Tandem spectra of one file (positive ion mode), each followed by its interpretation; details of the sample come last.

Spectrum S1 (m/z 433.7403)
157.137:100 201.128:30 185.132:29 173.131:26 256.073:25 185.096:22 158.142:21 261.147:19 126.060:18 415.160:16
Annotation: Unassigned. Eluted at 157 s.

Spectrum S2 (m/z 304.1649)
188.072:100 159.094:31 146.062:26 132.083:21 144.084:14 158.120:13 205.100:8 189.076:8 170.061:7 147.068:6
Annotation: Tentatively tryptophylvaline, CC(C)C(NC(=O)C(N)Cc1c[nH]c2ccccc12)C(=O)O or a related isomer (C16H21N3O3, [M+H]+). Likely class: Carboxylic acids and derivatives. This scan alone may not settle the call. (p = 0.66). Eluted at 149 s.
Peaks:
  m/z 205.100 C11H13N2O2+ (loss of C5H9NO)
  m/z 188.072 C11H10NO2+ (loss of C5H12N2O)
  m/z 170.061 C11H8NO+ (loss of C5H14N2O2)
  m/z 159.094 C10H11N2+ (loss of C6H11NO3)
Possible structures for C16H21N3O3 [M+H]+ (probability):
  tryptophylvaline, CC(C)C(NC(=O)C(N)Cc1c[nH]c2ccccc12)C(=O)O (66%)
  none of these (34%)

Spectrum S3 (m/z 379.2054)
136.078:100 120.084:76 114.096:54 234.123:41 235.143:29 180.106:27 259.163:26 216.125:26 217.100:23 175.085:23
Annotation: Unknown. Eluted at 149 s.

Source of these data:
Organism: Trachymyrmex septentrionalis fungus garden with Trichoderma
Acquired on: impact
Material: fungus garden
Extract: dichloromethane-methanol 2:1
Treatment: Trichoderma sp. JKS1884
Title: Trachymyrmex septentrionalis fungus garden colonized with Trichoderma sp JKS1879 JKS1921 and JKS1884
Tags: Fungus garden, Trichoderma
